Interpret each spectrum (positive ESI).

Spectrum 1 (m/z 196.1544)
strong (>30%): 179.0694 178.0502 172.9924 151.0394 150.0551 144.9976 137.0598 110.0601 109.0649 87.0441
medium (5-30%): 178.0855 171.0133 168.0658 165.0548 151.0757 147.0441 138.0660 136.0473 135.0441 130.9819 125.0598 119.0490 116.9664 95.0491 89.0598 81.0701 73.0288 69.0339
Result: Ion formula C8H22NO4+; adduct and structure open. This scan alone may not settle the call. Much of the strong signal is not assigned to this ion. Elutes at 0.4 min.

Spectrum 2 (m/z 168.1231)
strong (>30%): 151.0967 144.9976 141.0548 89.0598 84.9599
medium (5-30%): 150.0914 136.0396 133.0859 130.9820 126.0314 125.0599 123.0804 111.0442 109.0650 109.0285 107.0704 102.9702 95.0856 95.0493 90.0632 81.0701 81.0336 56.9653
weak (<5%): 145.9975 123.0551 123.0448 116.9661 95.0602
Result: Tentatively Triethylene glycol, OCCOCCOCCO (C6H14O4, [M+NH4]+). Elutes at 0.4 min.

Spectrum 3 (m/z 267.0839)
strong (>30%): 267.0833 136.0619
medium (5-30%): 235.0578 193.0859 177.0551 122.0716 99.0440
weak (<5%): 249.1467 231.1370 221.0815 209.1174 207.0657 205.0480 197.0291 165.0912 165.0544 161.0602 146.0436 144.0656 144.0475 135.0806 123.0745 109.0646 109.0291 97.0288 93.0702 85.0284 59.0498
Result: Tentative composition C11H16NaO6+. This scan alone may not settle the call. Elutes at 0.4 min.

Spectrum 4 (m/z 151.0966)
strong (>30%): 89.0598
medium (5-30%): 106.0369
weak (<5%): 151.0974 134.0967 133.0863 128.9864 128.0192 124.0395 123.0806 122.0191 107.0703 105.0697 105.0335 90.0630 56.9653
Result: Likely formula C6H14O4 ([M+H]+, ion C6H15O4+). This scan alone may not settle the call. Elutes at 0.4 min.
Chance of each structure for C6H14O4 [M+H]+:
  Triethylene glycol, OCCOCCOCCO (42%)
  something else (58%)
Peak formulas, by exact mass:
  151.0974 = precursor
  89.0598 = C4H9O2+

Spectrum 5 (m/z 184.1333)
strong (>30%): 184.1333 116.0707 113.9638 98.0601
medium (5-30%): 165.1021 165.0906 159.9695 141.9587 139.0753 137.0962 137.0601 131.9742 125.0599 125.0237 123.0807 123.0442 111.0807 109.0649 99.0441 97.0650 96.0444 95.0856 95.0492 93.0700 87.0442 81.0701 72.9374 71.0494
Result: Likely formula C10H17NO2 ([M+H]+, ion C10H18NO2+). Elutes at 0.4 min.
Peak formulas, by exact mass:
  184.1333 = precursor
  139.0753 = C8H11O2+
  137.0962 = C9H13O+
  125.0599 = C7H9O2+
  123.0807 = C8H11O+
  116.0707 = C5H10NO2+
  111.0807 = C7H11O+
  109.0649 = C7H9O+
  99.0441 = C5H7O2+
  98.0601 = C5H8NO+
  97.0650 = C6H9O+
  96.0444 = C5H6NO+
  95.0856 = C7H11+
  95.0492 = C6H7O+
  93.0700 = C7H9+
  87.0442 = C4H7O2+
  81.0701 = C6H9+
  71.0494 = C4H7O+

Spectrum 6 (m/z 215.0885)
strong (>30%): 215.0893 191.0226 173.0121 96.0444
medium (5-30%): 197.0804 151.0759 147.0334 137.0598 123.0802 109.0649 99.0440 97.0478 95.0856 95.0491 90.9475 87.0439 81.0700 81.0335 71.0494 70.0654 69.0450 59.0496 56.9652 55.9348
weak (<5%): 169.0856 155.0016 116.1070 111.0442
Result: Tentative composition C8H16NaO5+. This ion alone may not settle the call. Much of the strong signal is not assigned to this ion. Elutes at 0.4 min.

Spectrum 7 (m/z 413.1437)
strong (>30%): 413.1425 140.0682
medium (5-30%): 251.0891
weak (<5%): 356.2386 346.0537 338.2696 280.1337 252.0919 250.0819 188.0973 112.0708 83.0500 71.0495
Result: Tentative composition C17H26NaO10+. This scan alone may not settle the call. Elutes at 0.4 min.

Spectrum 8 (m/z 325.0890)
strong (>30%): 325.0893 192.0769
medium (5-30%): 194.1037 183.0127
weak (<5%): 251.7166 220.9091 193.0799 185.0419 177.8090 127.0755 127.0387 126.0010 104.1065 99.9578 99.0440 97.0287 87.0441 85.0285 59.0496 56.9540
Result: Tentative composition C13H18NaO8+. This scan alone may not settle the call. Elutes at 0.4 min.

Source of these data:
Species: Homo sapiens
Mass spectrometer: Q Exactive
Method: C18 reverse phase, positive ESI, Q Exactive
Material: oral cavity swab
Extract: ethanol-water (9:1)
Time: day 3
Keywords: SEED, untargeted metabolomics, fecal
